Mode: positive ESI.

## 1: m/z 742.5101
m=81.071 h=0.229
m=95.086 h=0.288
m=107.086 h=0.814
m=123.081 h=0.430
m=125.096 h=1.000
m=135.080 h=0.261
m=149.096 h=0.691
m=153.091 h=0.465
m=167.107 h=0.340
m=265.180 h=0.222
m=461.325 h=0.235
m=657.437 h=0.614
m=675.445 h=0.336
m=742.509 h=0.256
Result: Tentatively Nigericin, COC1CC(CC2CCC(C)C(C(C)C(=O)O)O2)OC2(OC(C)(C3CCC(C)(C4OC(C5OC(O)(CO)C(C)CC5C)CC4C)O3)CC2C)C1C (C40H68O11, [M+NH4]+). (p = 0.53). RT = 13.8 min.
Assigned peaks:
- 742.509: C40H72NO11+ precursor
- 657.437: C39H61O8+ (loss of CH11NO3)
- 265.180: C16H25O3+
- 167.107: C10H15O2+
- 153.091: C9H13O2+
- 149.096: C10H13O+
- 135.080: C9H11O+
- 125.096: C8H13O+
- 123.081: C8H11O+
- 107.086: C8H11+
- 95.086: C7H11+
- 81.071: C6H9+
Candidates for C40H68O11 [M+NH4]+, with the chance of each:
- Nigericin, COC1CC(CC2CCC(C)C(C(C)C(=O)O)O2)OC2(OC(C)(C3CCC(C)(C4OC(C5OC(O)(CO)C(C)CC5C)CC4C)O3)CC2C)C1C, p=53%
- Abierixin, COC1CC(CC(O)CCC(C)C=C(C)C(=O)O)OC2(OC(C)(C3CCC(C)(C4OC(C5OC(O)(CO)C(C)CC5C)CC4C)O3)CC2C)C1C, p=12%
- CC1CC(C)C(O)(CO)OC1C1CC(C)C(C2(C)CCC(C3(C)CC(C)C4(OC(CC5CCC(C)C(C(C)C(=O)O)O5)CC(CO)C4C)O3)O2)O1, p=4%
- none of these, p=31%

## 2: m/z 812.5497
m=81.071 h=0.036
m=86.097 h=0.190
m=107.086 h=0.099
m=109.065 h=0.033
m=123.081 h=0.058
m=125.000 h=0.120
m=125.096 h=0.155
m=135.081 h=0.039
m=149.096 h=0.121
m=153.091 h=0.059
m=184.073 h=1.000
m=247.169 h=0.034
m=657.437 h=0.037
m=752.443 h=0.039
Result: Fragments with one fitting formula: 149.096 C10H13O+, 125.096 C8H13O+, 123.081 C8H11O+, 107.086 C8H11+, 86.097 C5H12N+. No formula scored well. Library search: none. RT = 13.2 min

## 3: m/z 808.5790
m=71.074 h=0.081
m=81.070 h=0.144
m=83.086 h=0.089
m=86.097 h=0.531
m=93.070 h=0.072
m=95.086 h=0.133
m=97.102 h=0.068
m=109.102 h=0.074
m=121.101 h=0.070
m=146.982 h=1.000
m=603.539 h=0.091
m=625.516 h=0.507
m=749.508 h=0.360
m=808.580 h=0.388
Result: Ion C44H84NNaO8P+, likely [M+Na]+ of C44H84NO8P; structure open. Class: Glycerophospholipids. (p = 0.71). RT = 13.3 min.
Assigned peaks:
- 808.580: C44H84NNaO8P+ precursor
- 146.982: C2H5NaO4P+
- 121.101: C9H13+
- 109.102: C8H13+
- 97.102: C7H13+
- 95.086: C7H11+
- 93.070: C7H9+
- 86.097: C5H12N+
- 83.086: C6H11+
- 81.070: C6H9+

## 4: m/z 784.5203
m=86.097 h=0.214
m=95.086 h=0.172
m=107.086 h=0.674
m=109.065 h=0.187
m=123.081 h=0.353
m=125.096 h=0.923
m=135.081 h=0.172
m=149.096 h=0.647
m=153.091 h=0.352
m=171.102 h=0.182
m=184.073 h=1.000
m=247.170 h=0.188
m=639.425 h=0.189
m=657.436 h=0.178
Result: Fragments with one fitting formula: 171.102 C9H15O3+, 149.096 C10H13O+, 135.081 C9H11O+, 125.096 C8H13O+, 123.081 C8H11O+, 109.065 C7H9O+, 107.086 C8H11+, 95.086 C7H11+, 86.097 C5H12N+. No formula scored well. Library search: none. RT = 12.9 min

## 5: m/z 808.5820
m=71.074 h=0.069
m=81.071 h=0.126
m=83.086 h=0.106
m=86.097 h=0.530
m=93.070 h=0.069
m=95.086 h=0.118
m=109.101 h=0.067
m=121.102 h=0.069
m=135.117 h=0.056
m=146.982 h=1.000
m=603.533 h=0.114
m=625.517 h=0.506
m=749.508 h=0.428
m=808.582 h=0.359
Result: Ion C44H84NNaO8P+, likely [M+Na]+ of C44H84NO8P; structure open. Class: Glycerophospholipids. (p = 0.71). RT = 13.0 min.
Assigned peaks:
- 808.582: C44H84NNaO8P+ precursor
- 603.533: C37H72NaO4+
- 146.982: C2H5NaO4P+
- 135.117: C10H15+
- 121.102: C9H13+
- 109.101: C8H13+
- 95.086: C7H11+
- 93.070: C7H9+
- 86.097: C5H12N+
- 83.086: C6H11+
- 81.071: C6H9+

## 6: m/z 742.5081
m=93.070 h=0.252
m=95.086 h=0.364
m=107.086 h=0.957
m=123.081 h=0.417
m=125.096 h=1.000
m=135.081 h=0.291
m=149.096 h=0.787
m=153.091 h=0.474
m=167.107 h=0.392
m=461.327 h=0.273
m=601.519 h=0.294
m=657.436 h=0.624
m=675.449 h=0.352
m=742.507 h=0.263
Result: Tentatively Nigericin, COC1CC(CC2CCC(C)C(C(C)C(=O)O)O2)OC2(OC(C)(C3CCC(C)(C4OC(C5OC(O)(CO)C(C)CC5C)CC4C)O3)CC2C)C1C (C40H68O11, [M+NH4]+). (p = 0.52). RT = 12.7 min.
Assigned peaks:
- 742.507: C40H72NO11+ precursor
- 675.449: C39H63O9+ (loss of CH9NO2)
- 657.436: C39H61O8+ (loss of CH11NO3)
- 601.519: C39H69O4+
- 461.327: C28H45O5+
- 167.107: C10H15O2+
- 153.091: C9H13O2+
- 149.096: C10H13O+
- 135.081: C9H11O+
- 125.096: C8H13O+
- 123.081: C8H11O+
- 107.086: C8H11+
- 95.086: C7H11+
- 93.070: C7H9+
Candidates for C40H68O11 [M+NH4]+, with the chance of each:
- Nigericin, COC1CC(CC2CCC(C)C(C(C)C(=O)O)O2)OC2(OC(C)(C3CCC(C)(C4OC(C5OC(O)(CO)C(C)CC5C)CC4C)O3)CC2C)C1C, p=52%
- Abierixin, COC1CC(CC(O)CCC(C)C=C(C)C(=O)O)OC2(OC(C)(C3CCC(C)(C4OC(C5OC(O)(CO)C(C)CC5C)CC4C)O3)CC2C)C1C, p=12%
- CC1CC(C)C(O)(CO)OC1C1CC(C)C(C2(C)CCC(C3(C)CC(C)C4(OC(CC5CCC(C)C(C(C)C(=O)O)O5)CC(CO)C4C)O3)O2)O1, p=4%
- none of these, p=32%

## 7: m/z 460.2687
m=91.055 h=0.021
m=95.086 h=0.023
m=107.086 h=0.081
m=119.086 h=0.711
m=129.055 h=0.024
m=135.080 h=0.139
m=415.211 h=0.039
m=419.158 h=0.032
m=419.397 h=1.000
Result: Fragments with one fitting formula: 135.080 C9H11O+, 119.086 C9H11+, 107.086 C8H11+. No formula scored well. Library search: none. RT = 13.7 min

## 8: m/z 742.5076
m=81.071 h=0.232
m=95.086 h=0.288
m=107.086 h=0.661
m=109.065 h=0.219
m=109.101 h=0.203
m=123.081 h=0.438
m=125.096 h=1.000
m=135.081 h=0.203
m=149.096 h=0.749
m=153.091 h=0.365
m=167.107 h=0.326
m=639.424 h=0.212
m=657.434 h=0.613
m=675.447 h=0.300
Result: Tentatively Nigericin, COC1CC(CC2CCC(C)C(C(C)C(=O)O)O2)OC2(OC(C)(C3CCC(C)(C4OC(C5OC(O)(CO)C(C)CC5C)CC4C)O3)CC2C)C1C (C40H68O11, [M+NH4]+). (p = 0.53). RT = 13.4 min.
Assigned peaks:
- 675.447: C39H63O9+ (loss of CH9NO2)
- 167.107: C10H15O2+
- 153.091: C9H13O2+
- 149.096: C10H13O+
- 135.081: C9H11O+
- 125.096: C8H13O+
- 123.081: C8H11O+
- 109.101: C8H13+
- 109.065: C7H9O+
- 107.086: C8H11+
- 95.086: C7H11+
- 81.071: C6H9+
Candidates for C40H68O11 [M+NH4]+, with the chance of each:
- Nigericin, COC1CC(CC2CCC(C)C(C(C)C(=O)O)O2)OC2(OC(C)(C3CCC(C)(C4OC(C5OC(O)(CO)C(C)CC5C)CC4C)O3)CC2C)C1C, p=53%
- Abierixin, COC1CC(CC(O)CCC(C)C=C(C)C(=O)O)OC2(OC(C)(C3CCC(C)(C4OC(C5OC(O)(CO)C(C)CC5C)CC4C)O3)CC2C)C1C, p=12%
- CC1CC(C)C(O)(CO)OC1C1CC(C)C(C2(C)CCC(C3(C)CC(C)C4(OC(CC5CCC(C)C(C(C)C(=O)O)O5)CC(CO)C4C)O3)O2)O1, p=4%
- none of these, p=31%

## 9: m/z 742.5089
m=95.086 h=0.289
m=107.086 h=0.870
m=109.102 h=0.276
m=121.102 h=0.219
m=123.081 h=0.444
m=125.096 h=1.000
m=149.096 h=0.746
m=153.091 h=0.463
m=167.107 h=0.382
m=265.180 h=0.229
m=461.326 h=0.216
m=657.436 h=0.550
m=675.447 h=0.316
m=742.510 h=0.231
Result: Tentatively Nigericin, COC1CC(CC2CCC(C)C(C(C)C(=O)O)O2)OC2(OC(C)(C3CCC(C)(C4OC(C5OC(O)(CO)C(C)CC5C)CC4C)O3)CC2C)C1C (C40H68O11, [M+NH4]+). (p = 0.53). RT = 13.9 min.
Assigned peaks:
- 742.510: C40H72NO11+ precursor
- 675.447: C39H63O9+ (loss of CH9NO2)
- 657.436: C39H61O8+ (loss of CH11NO3)
- 461.326: C28H45O5+
- 265.180: C16H25O3+
- 167.107: C10H15O2+
- 153.091: C9H13O2+
- 149.096: C10H13O+
- 125.096: C8H13O+
- 123.081: C8H11O+
- 121.102: C9H13+
- 109.102: C8H13+
- 107.086: C8H11+
- 95.086: C7H11+
Candidates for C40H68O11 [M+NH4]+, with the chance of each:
- Nigericin, COC1CC(CC2CCC(C)C(C(C)C(=O)O)O2)OC2(OC(C)(C3CCC(C)(C4OC(C5OC(O)(CO)C(C)CC5C)CC4C)O3)CC2C)C1C, p=53%
- Abierixin, COC1CC(CC(O)CCC(C)C=C(C)C(=O)O)OC2(OC(C)(C3CCC(C)(C4OC(C5OC(O)(CO)C(C)CC5C)CC4C)O3)CC2C)C1C, p=12%
- CC1CC(C)C(O)(CO)OC1C1CC(C)C(C2(C)CCC(C3(C)CC(C)C4(OC(CC5CCC(C)C(C(C)C(=O)O)O5)CC(CO)C4C)O3)O2)O1, p=4%
- none of these, p=31%

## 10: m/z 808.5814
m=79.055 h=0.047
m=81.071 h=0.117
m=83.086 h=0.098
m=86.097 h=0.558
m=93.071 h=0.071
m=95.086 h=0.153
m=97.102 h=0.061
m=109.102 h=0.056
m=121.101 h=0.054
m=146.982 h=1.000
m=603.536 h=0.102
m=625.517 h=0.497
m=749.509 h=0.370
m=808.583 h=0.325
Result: Ion C44H84NNaO8P+, likely [M+Na]+ of C44H84NO8P; structure open. Class: Glycerophospholipids. (p = 0.71). RT = 12.6 min.
Assigned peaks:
- 808.583: C44H84NNaO8P+ precursor
- 749.509: C41H75NaO8P+ (loss of C3H9N)
- 603.536: C39H71O4+
- 146.982: C2H5NaO4P+
- 121.101: C9H13+
- 109.102: C8H13+
- 97.102: C7H13+
- 95.086: C7H11+
- 93.071: C7H9+
- 86.097: C5H12N+
- 83.086: C6H11+
- 81.071: C6H9+
- 79.055: C6H7+

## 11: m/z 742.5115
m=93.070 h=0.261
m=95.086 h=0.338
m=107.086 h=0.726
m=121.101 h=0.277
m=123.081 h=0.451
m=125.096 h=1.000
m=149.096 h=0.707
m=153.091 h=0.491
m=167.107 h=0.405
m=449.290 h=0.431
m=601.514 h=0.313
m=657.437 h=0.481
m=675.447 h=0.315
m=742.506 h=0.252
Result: Tentatively Nigericin, COC1CC(CC2CCC(C)C(C(C)C(=O)O)O2)OC2(OC(C)(C3CCC(C)(C4OC(C5OC(O)(CO)C(C)CC5C)CC4C)O3)CC2C)C1C (C40H68O11, [M+NH4]+). (p = 0.52). RT = 13.0 min.
Assigned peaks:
- 742.506: C40H72NO11+ precursor
- 675.447: C39H63O9+ (loss of CH9NO2)
- 657.437: C39H61O8+ (loss of CH11NO3)
- 449.290: C26H41O6+
- 167.107: C10H15O2+
- 153.091: C9H13O2+
- 149.096: C10H13O+
- 125.096: C8H13O+
- 123.081: C8H11O+
- 121.101: C9H13+
- 107.086: C8H11+
- 95.086: C7H11+
- 93.070: C7H9+
Candidates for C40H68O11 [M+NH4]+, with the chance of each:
- Nigericin, COC1CC(CC2CCC(C)C(C(C)C(=O)O)O2)OC2(OC(C)(C3CCC(C)(C4OC(C5OC(O)(CO)C(C)CC5C)CC4C)O3)CC2C)C1C, p=52%
- Abierixin, COC1CC(CC(O)CCC(C)C=C(C)C(=O)O)OC2(OC(C)(C3CCC(C)(C4OC(C5OC(O)(CO)C(C)CC5C)CC4C)O3)CC2C)C1C, p=12%
- CC1CC(C)C(O)(CO)OC1C1CC(C)C(C2(C)CCC(C3(C)CC(C)C4(OC(CC5CCC(C)C(C(C)C(=O)O)O5)CC(CO)C4C)O3)O2)O1, p=4%
- none of these, p=32%

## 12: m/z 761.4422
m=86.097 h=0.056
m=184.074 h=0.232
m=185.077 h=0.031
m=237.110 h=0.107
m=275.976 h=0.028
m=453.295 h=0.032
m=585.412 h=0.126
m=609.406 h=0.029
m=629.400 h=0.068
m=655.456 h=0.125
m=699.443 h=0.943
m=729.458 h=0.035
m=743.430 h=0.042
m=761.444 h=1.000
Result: Tentative composition C40H66NaO12+. This ion alone may not settle the call. RT = 13.7 min

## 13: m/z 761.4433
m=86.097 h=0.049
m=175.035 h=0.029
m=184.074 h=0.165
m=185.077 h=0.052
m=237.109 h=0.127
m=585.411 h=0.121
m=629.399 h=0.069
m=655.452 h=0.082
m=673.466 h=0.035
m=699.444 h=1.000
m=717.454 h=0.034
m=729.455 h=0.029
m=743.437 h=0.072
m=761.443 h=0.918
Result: Ion C40H66NaO12+, likely [M+Na]+ of C40H66O12; structure open. This ion alone may not settle the call. (p = 0.71). RT = 13.7 min.
Assigned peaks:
- 761.443: C40H66NaO12+ precursor
- 743.437: C40H64NaO11+ (loss of H2O)
- 699.444: C39H64NaO9+ (loss of CH2O3)
- 184.074: C9H12O4+•

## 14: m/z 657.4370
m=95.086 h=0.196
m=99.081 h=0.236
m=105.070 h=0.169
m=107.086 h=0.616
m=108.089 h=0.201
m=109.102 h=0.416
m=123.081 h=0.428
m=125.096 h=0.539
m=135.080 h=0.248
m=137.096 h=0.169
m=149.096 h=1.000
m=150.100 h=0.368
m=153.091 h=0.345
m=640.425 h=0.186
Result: Tentatively C=CC=CCCC1OC2CCC3(C)OC4C(O)CC5(C)OC(CCC=C(C)C(C)=CC=O)C(C)CC5OC4CC3OC2CCC1(C)O or a related isomer (C39H60O8, [M+H]+). (p = 0.51). RT = 13.4 min.
Assigned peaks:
- 153.091: C9H13O2+
- 149.096: C10H13O+
- 137.096: C9H13O+
- 135.080: C9H11O+
- 125.096: C8H13O+
- 123.081: C8H11O+
- 109.102: C8H13+
- 107.086: C8H11+
- 105.070: C8H9+
- 99.081: C6H11O+
- 95.086: C7H11+
Candidates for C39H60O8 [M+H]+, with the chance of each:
- C=CC=CCCC1OC2CCC3(C)OC4C(O)CC5(C)OC(CCC=C(C)C(C)=CC=O)C(C)CC5OC4CC3OC2CCC1(C)O, p=17%
- C=CC=CCCC1CC(C)(O)CC2OC3CC4OC5CC(C)C(CCC=C(C)C(C)=CC=O)OC5(C)CC(O)C4OC3(C)CCC2O1, p=10%
- none of these, p=73%

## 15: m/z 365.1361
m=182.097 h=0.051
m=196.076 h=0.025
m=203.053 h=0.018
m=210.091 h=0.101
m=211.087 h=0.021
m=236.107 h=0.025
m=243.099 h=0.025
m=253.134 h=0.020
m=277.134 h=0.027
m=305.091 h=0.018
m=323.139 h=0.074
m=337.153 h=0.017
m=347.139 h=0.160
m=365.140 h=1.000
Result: No formula scored well. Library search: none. RT = 12.4 min

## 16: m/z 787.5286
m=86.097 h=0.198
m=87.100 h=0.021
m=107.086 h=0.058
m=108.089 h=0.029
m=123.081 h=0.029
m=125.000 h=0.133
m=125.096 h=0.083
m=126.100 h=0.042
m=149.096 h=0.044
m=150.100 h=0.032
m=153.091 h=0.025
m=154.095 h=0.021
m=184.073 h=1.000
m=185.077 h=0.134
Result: Fragments with one fitting formula: 125.096 C8H13O+, 107.086 C8H11+, 86.097 C5H12N+. No formula scored well. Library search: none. RT = 13.2 min

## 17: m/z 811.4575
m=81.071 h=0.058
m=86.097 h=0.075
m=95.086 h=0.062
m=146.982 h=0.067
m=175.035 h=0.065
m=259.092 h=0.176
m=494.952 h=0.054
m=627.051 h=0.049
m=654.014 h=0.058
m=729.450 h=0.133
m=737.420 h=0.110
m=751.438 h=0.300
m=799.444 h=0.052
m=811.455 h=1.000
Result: Losses from the precursor: C2H4O2 to 751.438. Fragments with one fitting formula: 95.086 C7H11+, 86.097 C5H12N+, 81.071 C6H9+. Often a marker: 86.097 (leucine or isoleucine immonium); isomers are possible. No formula scored well. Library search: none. RT = 13.1 min

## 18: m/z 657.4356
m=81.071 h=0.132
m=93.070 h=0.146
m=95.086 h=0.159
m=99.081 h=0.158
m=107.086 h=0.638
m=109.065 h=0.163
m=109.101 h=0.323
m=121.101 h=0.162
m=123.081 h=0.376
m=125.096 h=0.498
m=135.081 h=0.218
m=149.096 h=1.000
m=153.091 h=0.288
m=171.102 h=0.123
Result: Tentative composition C39H61O8+. (p = 0.79). RT = 13.2 min.
Assigned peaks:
- 171.102: C9H15O3+
- 153.091: C9H13O2+
- 149.096: C10H13O+
- 135.081: C9H11O+
- 125.096: C8H13O+
- 123.081: C8H11O+
- 121.101: C9H13+
- 109.101: C8H13+
- 109.065: C7H9O+
- 107.086: C8H11+
- 99.081: C6H11O+
- 95.086: C7H11+
- 93.070: C7H9+
- 81.071: C6H9+

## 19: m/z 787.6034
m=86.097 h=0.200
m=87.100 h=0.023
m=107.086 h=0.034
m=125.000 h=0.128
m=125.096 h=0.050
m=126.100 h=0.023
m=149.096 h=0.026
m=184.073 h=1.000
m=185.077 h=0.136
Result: Tentative composition C44H85NO8P+. Class: Glycerophospholipids. What was isolated is the M+1 isotope of that ion. (p = 0.80). RT = 13.5 min

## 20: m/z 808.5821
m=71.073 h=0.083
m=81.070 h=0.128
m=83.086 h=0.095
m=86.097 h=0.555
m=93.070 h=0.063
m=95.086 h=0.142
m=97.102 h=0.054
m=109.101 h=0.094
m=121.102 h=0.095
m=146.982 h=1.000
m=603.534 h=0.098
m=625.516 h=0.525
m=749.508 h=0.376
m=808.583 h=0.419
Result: Ion C44H84NNaO8P+, likely [M+Na]+ of C44H84NO8P; structure open. Class: Glycerophospholipids. (p = 0.71). RT = 13.5 min.
Assigned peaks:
- 808.583: C44H84NNaO8P+ precursor
- 603.534: C37H72NaO4+
- 146.982: C2H5NaO4P+
- 121.102: C9H13+
- 109.101: C8H13+
- 97.102: C7H13+
- 95.086: C7H11+
- 93.070: C7H9+
- 86.097: C5H12N+
- 83.086: C6H11+
- 81.070: C6H9+

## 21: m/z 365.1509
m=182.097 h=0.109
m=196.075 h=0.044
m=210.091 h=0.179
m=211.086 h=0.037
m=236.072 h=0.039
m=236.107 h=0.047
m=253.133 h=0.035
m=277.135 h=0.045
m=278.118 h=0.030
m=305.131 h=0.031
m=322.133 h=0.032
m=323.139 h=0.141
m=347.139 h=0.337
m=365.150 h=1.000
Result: Ion C21H21N2O4+, likely [M+H]+ of C21H20N2O4; structure open. (p = 0.88). RT = 12.2 min.
Assigned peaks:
- 365.150: C21H21N2O4+ precursor
- 347.139: C21H19N2O3+ (loss of H2O)
- 323.139: C19H19N2O3+ (loss of C2H2O)
- 278.118: C18H16NO2+ (loss of C3H5NO2)
- 236.107: C16H14NO+
- 236.072: C15H10NO2+
- 211.086: C13H11N2O+
- 210.091: C14H12NO+
- 196.075: C13H10NO+
- 182.097: C13H12N+

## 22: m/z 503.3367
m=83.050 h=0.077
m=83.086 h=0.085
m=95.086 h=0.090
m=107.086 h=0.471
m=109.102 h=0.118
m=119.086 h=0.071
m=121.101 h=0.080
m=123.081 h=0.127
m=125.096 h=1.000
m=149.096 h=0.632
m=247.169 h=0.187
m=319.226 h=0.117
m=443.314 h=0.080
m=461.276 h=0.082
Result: Tentative composition C30H47O6+. This scan alone may not settle the call. (p = 0.82). RT = 13.2 min.
Assigned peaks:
- 149.096: C10H13O+
- 125.096: C8H13O+
- 123.081: C8H11O+
- 121.101: C9H13+
- 119.086: C9H11+
- 109.102: C8H13+
- 107.086: C8H11+
- 95.086: C7H11+
- 83.086: C6H11+
- 83.050: C5H7O+

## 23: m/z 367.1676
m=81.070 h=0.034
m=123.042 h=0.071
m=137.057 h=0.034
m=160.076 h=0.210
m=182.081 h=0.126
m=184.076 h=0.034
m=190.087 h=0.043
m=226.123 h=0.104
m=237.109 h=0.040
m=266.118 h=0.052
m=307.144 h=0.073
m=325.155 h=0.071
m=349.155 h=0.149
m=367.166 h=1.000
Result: Tentative composition C21H23N2O4+. (p = 0.80). RT = 11.5 min.
Assigned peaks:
- 367.166: C21H23N2O4+ precursor
- 349.155: C21H21N2O3+ (loss of H2O)
- 325.155: C19H21N2O3+ (loss of C2H2O)
- 307.144: C19H19N2O2+ (loss of C2H4O2)
- 266.118: C17H16NO2+
- 226.123: C15H16NO+
- 190.087: C11H12NO2+
- 184.076: C12H10NO+
- 182.081: C9H12NO3+
- 160.076: C10H10NO+
- 81.070: C6H9+

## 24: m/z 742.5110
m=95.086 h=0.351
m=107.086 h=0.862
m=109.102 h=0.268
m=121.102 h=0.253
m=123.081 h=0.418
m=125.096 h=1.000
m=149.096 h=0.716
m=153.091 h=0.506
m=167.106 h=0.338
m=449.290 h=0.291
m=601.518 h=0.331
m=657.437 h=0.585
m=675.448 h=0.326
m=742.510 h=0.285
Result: Tentatively Nigericin, COC1CC(CC2CCC(C)C(C(C)C(=O)O)O2)OC2(OC(C)(C3CCC(C)(C4OC(C5OC(O)(CO)C(C)CC5C)CC4C)O3)CC2C)C1C (C40H68O11, [M+NH4]+). (p = 0.52). RT = 13.1 min.
Assigned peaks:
- 742.510: C40H72NO11+ precursor
- 675.448: C39H63O9+ (loss of CH9NO2)
- 657.437: C39H61O8+ (loss of CH11NO3)
- 449.290: C26H41O6+
- 167.106: C10H15O2+
- 153.091: C9H13O2+
- 149.096: C10H13O+
- 125.096: C8H13O+
- 123.081: C8H11O+
- 121.102: C9H13+
- 109.102: C8H13+
- 107.086: C8H11+
- 95.086: C7H11+
Candidates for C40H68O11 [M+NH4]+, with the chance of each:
- Nigericin, COC1CC(CC2CCC(C)C(C(C)C(=O)O)O2)OC2(OC(C)(C3CCC(C)(C4OC(C5OC(O)(CO)C(C)CC5C)CC4C)O3)CC2C)C1C, p=52%
- Abierixin, COC1CC(CC(O)CCC(C)C=C(C)C(=O)O)OC2(OC(C)(C3CCC(C)(C4OC(C5OC(O)(CO)C(C)CC5C)CC4C)O3)CC2C)C1C, p=12%
- CC1CC(C)C(O)(CO)OC1C1CC(C)C(C2(C)CCC(C3(C)CC(C)C4(OC(CC5CCC(C)C(C(C)C(=O)O)O5)CC(CO)C4C)O3)O2)O1, p=4%
- none of these, p=32%

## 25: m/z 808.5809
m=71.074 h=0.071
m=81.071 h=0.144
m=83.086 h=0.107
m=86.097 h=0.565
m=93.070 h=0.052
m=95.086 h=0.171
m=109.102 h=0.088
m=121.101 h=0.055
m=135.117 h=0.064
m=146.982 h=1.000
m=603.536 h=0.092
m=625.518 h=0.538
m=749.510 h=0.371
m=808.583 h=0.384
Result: Ion C44H84NNaO8P+, likely [M+Na]+ of C44H84NO8P; structure open. Class: Glycerophospholipids. (p = 0.71). RT = 13.3 min.
Assigned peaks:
- 808.583: C44H84NNaO8P+ precursor
- 749.510: C41H75NaO8P+ (loss of C3H9N)
- 603.536: C39H71O4+
- 146.982: C2H5NaO4P+
- 135.117: C10H15+
- 121.101: C9H13+
- 109.102: C8H13+
- 95.086: C7H11+
- 93.070: C7H9+
- 86.097: C5H12N+
- 83.086: C6H11+
- 81.071: C6H9+

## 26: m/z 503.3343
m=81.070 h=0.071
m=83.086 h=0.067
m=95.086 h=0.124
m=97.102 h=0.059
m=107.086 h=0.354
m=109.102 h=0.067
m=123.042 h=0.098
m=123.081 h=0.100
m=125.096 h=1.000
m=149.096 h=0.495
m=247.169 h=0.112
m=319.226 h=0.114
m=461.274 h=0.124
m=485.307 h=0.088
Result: Fragments with one fitting formula: 149.096 C10H13O+, 125.096 C8H13O+, 123.081 C8H11O+, 109.102 C8H13+, 107.086 C8H11+, 97.102 C7H13+, 95.086 C7H11+, 81.070 C6H9+. Candidate ion formulas, none certain: C28H48NaO6+ 0.10. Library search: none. RT = 13.2 min

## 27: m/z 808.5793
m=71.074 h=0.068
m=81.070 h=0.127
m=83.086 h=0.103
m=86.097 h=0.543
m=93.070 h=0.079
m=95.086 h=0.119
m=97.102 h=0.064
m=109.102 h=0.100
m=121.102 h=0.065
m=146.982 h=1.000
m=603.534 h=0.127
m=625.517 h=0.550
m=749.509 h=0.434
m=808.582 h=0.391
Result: Ion C44H84NNaO8P+, likely [M+Na]+ of C44H84NO8P; structure open. Class: Glycerophospholipids. (p = 0.71). RT = 13.2 min.
Assigned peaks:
- 808.582: C44H84NNaO8P+ precursor
- 749.509: C41H75NaO8P+ (loss of C3H9N)
- 603.534: C37H72NaO4+
- 146.982: C2H5NaO4P+
- 121.102: C9H13+
- 109.102: C8H13+
- 97.102: C7H13+
- 95.086: C7H11+
- 93.070: C7H9+
- 86.097: C5H12N+
- 83.086: C6H11+
- 81.070: C6H9+

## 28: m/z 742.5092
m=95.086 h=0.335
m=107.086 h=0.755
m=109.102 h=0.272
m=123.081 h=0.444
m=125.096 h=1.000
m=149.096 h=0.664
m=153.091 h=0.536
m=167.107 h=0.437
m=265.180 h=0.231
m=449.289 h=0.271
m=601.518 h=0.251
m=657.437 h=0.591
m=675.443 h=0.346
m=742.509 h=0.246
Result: Tentatively Nigericin, COC1CC(CC2CCC(C)C(C(C)C(=O)O)O2)OC2(OC(C)(C3CCC(C)(C4OC(C5OC(O)(CO)C(C)CC5C)CC4C)O3)CC2C)C1C (C40H68O11, [M+NH4]+). (p = 0.52). RT = 13.1 min.
Assigned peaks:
- 742.509: C40H72NO11+ precursor
- 657.437: C39H61O8+ (loss of CH11NO3)
- 265.180: C16H25O3+
- 167.107: C10H15O2+
- 153.091: C9H13O2+
- 149.096: C10H13O+
- 125.096: C8H13O+
- 123.081: C8H11O+
- 109.102: C8H13+
- 107.086: C8H11+
- 95.086: C7H11+
Candidates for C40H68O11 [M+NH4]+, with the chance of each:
- Nigericin, COC1CC(CC2CCC(C)C(C(C)C(=O)O)O2)OC2(OC(C)(C3CCC(C)(C4OC(C5OC(O)(CO)C(C)CC5C)CC4C)O3)CC2C)C1C, p=52%
- Abierixin, COC1CC(CC(O)CCC(C)C=C(C)C(=O)O)OC2(OC(C)(C3CCC(C)(C4OC(C5OC(O)(CO)C(C)CC5C)CC4C)O3)CC2C)C1C, p=12%
- CC1CC(C)C(O)(CO)OC1C1CC(C)C(C2(C)CCC(C3(C)CC(C)C4(OC(CC5CCC(C)C(C(C)C(=O)O)O5)CC(CO)C4C)O3)O2)O1, p=4%
- none of these, p=32%

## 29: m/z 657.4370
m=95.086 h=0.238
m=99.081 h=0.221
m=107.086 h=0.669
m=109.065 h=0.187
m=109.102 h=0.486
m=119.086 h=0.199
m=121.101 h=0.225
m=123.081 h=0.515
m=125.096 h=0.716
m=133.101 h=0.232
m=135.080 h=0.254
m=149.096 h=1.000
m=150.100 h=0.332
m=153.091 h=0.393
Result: Tentatively C=CC=CCCC1OC2CCC3(C)OC4C(O)CC5(C)OC(CCC=C(C)C(C)=CC=O)C(C)CC5OC4CC3OC2CCC1(C)O or a related isomer (C39H60O8, [M+H]+). (p = 0.51). RT = 13.3 min.
Assigned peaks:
- 153.091: C9H13O2+
- 149.096: C10H13O+
- 135.080: C9H11O+
- 133.101: C10H13+
- 125.096: C8H13O+
- 123.081: C8H11O+
- 121.101: C9H13+
- 119.086: C9H11+
- 109.102: C8H13+
- 109.065: C7H9O+
- 107.086: C8H11+
- 99.081: C6H11O+
- 95.086: C7H11+
Candidates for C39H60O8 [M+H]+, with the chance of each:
- C=CC=CCCC1OC2CCC3(C)OC4C(O)CC5(C)OC(CCC=C(C)C(C)=CC=O)C(C)CC5OC4CC3OC2CCC1(C)O, p=17%
- C=CC=CCCC1CC(C)(O)CC2OC3CC4OC5CC(C)C(CCC=C(C)C(C)=CC=O)OC5(C)CC(O)C4OC3(C)CCC2O1, p=10%
- none of these, p=73%

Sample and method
MS platform: Q Exactive
Run details: run type: blank
Dataset: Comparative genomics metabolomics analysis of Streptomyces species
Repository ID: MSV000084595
